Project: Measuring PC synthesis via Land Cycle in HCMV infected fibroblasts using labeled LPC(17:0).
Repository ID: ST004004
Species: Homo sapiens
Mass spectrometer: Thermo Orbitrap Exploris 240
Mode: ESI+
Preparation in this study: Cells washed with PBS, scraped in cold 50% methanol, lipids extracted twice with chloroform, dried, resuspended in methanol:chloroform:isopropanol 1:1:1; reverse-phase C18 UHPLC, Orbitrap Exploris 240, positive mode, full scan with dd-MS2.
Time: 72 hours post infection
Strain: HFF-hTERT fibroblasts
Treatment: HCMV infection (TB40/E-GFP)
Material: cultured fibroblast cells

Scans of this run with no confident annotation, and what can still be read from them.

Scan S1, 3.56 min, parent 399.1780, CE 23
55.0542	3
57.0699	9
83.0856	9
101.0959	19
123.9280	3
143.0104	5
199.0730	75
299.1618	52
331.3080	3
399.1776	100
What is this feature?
Ion formula probably C21H28NaO6+. A better scan would help confirm this. The spectrum may be mixed.
Fragment ions: 55.0542 = C4H7+ | 57.0699 = C4H9+ | 83.0856 = C6H11+ | 101.0959 = C6H13O+ | 143.0104 = C7H4NaO2+ | 199.0730 = C11H12NaO2+ | 299.1618 = C17H24NaO3+ | 399.1776 = C21H28NaO6+ precursor

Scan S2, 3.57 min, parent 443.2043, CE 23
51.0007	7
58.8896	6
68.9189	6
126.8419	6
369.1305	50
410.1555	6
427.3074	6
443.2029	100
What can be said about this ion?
Unknown.

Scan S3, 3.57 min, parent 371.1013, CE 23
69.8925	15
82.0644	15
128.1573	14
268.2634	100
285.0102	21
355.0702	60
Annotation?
Likely siloxane background ion. A better scan would help confirm this. The spectrum may be mixed.

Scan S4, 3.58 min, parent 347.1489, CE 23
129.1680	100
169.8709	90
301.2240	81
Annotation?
Ion formula probably C19H23O6+. A better scan would help confirm this. Much of the strong signal is not assigned to this ion.

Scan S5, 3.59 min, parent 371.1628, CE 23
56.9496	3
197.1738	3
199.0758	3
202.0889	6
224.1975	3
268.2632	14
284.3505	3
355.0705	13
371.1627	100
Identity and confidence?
Likely siloxane background ion. A better scan would help confirm this.

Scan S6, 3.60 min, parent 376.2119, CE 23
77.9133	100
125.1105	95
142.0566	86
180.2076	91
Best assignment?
Ion formula probably C21H30NO5+. Another ion of the same compound would help confirm this. Much of the strong signal is not assigned to this ion.

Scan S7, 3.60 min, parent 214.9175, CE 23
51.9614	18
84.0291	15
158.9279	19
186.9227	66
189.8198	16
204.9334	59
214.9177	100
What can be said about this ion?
Likely inorganic or metal-containing ion.

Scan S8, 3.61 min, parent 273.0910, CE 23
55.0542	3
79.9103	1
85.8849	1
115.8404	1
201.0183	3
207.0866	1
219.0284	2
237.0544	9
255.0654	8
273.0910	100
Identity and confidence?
Ion formula probably C19H13O2+. A better scan would help confirm this.

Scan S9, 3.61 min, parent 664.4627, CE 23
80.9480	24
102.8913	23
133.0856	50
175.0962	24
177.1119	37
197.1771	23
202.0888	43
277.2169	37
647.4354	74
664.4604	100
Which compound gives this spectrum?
Composition C34H66NO11+; not identified further. Likely class: Benzene and substituted derivatives. A better scan would help confirm this.
Fragment ions: 133.0856 = C6H13O3+ | 175.0962 = C8H15O4+ | 177.1119 = C8H17O4+ | 277.2169 = C18H29O2+ | 647.4354 = C34H63O11+ (NH3 lost) | 664.4604 = C34H66NO11+ precursor

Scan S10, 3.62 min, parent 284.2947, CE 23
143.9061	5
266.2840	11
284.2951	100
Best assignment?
Composition C18H38NO+; not identified further. A better scan would help confirm this.
Fragment ions: 266.2840 = C18H36N+ (H2O lost) | 284.2951 = C18H38NO+ precursor

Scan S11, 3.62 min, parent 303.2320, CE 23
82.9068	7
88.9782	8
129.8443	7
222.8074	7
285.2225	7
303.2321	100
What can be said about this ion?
Ion formula probably C20H31O2+.

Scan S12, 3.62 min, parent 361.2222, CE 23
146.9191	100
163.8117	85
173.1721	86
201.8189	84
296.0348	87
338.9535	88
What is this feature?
Ion formula probably C18H33O7+. Another ion of the same compound would help confirm this. Much of the strong signal is not assigned to this ion.

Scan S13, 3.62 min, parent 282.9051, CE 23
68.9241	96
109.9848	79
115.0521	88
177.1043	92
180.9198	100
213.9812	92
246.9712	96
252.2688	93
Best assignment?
Likely inorganic or metal-containing ion. The spectrum may be mixed.

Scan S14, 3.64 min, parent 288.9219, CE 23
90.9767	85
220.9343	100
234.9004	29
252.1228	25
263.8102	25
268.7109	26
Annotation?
Likely inorganic or metal-containing ion.

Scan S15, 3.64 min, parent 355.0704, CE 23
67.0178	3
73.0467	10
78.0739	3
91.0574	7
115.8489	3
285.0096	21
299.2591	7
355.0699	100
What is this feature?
Likely siloxane background ion. The spectrum may be mixed.

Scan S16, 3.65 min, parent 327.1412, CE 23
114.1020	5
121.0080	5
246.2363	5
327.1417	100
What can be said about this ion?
Ion formula probably C14H24NaO7+. Another ion of the same compound would help confirm this.

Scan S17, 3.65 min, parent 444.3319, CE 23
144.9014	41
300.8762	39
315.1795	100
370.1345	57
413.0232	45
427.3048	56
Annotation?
Ion formula probably C24H46NO6+.

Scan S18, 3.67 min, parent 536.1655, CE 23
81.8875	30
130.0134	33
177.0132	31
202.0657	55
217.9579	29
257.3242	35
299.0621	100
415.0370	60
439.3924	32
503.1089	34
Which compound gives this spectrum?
Likely siloxane background ion. A better scan would help confirm this.

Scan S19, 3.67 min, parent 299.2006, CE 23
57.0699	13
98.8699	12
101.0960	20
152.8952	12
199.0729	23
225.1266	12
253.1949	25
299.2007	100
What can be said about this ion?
Ion formula probably C20H27O2+. The spectrum may be mixed.
Ranked candidates for C20H26O2 [M+H]+: CC(C)c1ccc2c(c1)CC1OC(=O)C3(C)CCCC2(C)C13 0.10 | 3-butyl-4-(2-butyl-4-hydroxyphenyl)phenol, CCCCc1cc(O)ccc1-c1ccc(O)cc1CCCC 0.03 | 2,3-dibutyl-4-(2-hydroxyphenyl)phenol, CCCCc1c(O)ccc(-c2ccccc2O)c1CCCC 0.03 | other 0.84
Fragment ions: 57.0699 = C4H9+ | 101.0960 = C6H13O+ | 225.1266 = C16H17O+ (C4H10O lost) | 253.1949 = C19H25+ (CH2O2 lost) | 299.2007 = C20H27O2+ precursor

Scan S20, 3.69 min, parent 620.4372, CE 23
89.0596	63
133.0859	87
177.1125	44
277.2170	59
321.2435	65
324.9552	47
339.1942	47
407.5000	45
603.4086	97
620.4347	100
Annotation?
[M+NH4]+ of C32H58O10; best candidate, uncertain: Igepal CA, CC(C)(C)CC(C)(C)c1ccc(OCCOCCOCCOCCOCCOCCOCCOCCOCCO)cc1. Likely class: Benzene and substituted derivatives.
Ranked candidates for C32H58O10 [M+NH4]+: Igepal CA, CC(C)(C)CC(C)(C)c1ccc(OCCOCCOCCOCCOCCOCCOCCOCCOCCO)cc1 0.62 | CCCCCCCCc1ccc(OCCOCCOCCOCCOCCOCCOCCOCCOCCO)cc1 0.06 | other 0.32
Fragment ions: 89.0596 = C4H9O2+ | 133.0859 = C6H13O3+ | 177.1125 = C8H17O4+ | 277.2170 = C18H29O2+ | 603.4086 = C32H59O10+ (NH3 lost) | 620.4347 = C32H62NO10+ precursor

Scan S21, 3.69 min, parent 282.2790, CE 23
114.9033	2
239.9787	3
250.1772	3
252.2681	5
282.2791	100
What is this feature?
Ion formula probably C18H36NO+.

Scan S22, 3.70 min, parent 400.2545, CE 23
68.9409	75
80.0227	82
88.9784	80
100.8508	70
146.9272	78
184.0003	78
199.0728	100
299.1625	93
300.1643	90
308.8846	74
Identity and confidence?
Composition C18H40O7P+; not identified further. What was isolated is the M+1 isotope of that ion.

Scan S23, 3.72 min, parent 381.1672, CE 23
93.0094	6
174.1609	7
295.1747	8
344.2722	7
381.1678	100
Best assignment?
Ion formula probably C21H26NaO5+. Another ion of the same compound would help confirm this.

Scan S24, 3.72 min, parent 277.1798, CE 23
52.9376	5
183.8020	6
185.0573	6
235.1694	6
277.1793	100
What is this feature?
Ion formula probably C17H25O3+.

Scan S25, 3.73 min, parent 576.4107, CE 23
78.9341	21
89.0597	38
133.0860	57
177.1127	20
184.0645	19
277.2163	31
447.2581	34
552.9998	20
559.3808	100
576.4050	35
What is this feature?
Composition C30H58NO9+; not identified further. Likely class: Benzene and substituted derivatives.
Fragment ions: 89.0597 = C4H9O2+ | 133.0860 = C6H13O3+ | 177.1127 = C8H17O4+ | 277.2163 = C18H29O2+ | 447.2581 = C22H39O9+ | 576.4050 = C30H58NO9+ precursor

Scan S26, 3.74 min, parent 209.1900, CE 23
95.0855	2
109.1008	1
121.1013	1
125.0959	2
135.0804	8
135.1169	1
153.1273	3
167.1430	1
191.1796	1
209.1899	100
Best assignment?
Composition C14H25O+; not identified further.
Ranked candidates: 2,4,7,9-Tetramethyl-5-decyne-4,7-diol, CC(C)CC(C)(O)C#CC(C)(O)CC(C)C as [M+H-H2O]+ 0.30 | 1,3a,7,7,7a-pentamethyl-3,4,5,6-tetrahydro-1H-inden-2-one, CC1C(=O)CC2(C)CCCC(C)(C)C12C as [M+H]+ 0.06 | 2-hexyl-4,4-dimethylcyclohex-2-en-1-one, CCCCCCC1=CC(C)(C)CCC1=O as [M+H]+ 0.03 | 3-hexyl-5,5-dimethylcyclohex-2-en-1-one, CCCCCCC1=CC(=O)CC(C)(C)C1 as [M+H]+ 0.03 | other 0.58
Fragment ions: 95.0855 = C7H11+ | 109.1008 = C8H13+ | 121.1013 = C9H13+ (C5H12O lost) | 125.0959 = C8H13O+ (C6H12 lost) | 135.1169 = C10H15+ (C4H10O lost) | 153.1273 = C10H17O+ (C4H8 lost) | 167.1430 = C11H19O+ (C3H6 lost) | 191.1796 = C14H23+ (H2O lost) | 209.1899 = C14H25O+ precursor

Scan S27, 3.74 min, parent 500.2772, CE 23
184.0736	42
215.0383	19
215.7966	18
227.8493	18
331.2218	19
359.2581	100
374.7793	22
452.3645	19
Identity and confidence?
Ion formula probably C25H43NO7P+.
Fragment ions: 184.0736 = C5H15NO4P+ | 359.2581 = C23H35O3+

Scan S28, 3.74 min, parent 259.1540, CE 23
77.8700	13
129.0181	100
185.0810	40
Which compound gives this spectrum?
Ion formula probably C13H23O5+.
Ranked candidates for C13H22O5 [M+H]+: ditert-butyl 2-oxopentanedioate, CC(C)(C)OC(=O)CCC(=O)C(=O)OC(C)(C)C 0.09 | ditert-butyl 3-oxopentanedioate, CC(C)(C)OC(=O)CC(=O)CC(=O)OC(C)(C)C 0.03 | other 0.88
Fragment ions: 129.0181 = C5H5O4+ | 185.0810 = C9H13O4+ (C4H10O lost)

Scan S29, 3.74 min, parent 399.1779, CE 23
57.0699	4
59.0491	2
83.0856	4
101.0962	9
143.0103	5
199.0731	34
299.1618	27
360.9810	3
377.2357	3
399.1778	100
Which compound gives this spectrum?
Ion formula probably C21H28NaO6+. A better scan would help confirm this. The spectrum may be mixed.
Fragment ions: 57.0699 = C4H9+ | 59.0491 = C3H7O+ | 83.0856 = C6H11+ | 101.0962 = C6H13O+ | 143.0103 = C7H4NaO2+ | 199.0731 = C11H12NaO2+ | 299.1618 = C17H24NaO3+ | 399.1778 = C21H28NaO6+ precursor

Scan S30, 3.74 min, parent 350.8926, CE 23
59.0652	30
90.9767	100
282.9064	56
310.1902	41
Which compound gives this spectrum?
Likely inorganic or metal-containing ion. A better scan would help confirm this.

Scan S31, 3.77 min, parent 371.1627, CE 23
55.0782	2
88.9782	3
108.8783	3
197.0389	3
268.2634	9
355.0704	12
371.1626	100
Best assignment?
Likely siloxane background ion. A better scan would help confirm this.

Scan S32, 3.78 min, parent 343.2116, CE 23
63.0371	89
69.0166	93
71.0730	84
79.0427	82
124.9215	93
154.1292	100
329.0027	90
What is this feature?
Ion formula probably C18H31O6+. Another ion of the same compound would help confirm this. Much of the strong signal is not assigned to this ion.

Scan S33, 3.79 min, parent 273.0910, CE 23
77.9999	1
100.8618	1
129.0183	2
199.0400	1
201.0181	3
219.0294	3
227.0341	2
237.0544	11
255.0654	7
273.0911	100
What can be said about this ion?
Ion formula probably C19H13O2+. A better scan would help confirm this.

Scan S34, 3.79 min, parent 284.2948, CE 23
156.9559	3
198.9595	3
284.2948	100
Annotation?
Composition C18H38NO+; not identified further. A better scan would help confirm this.
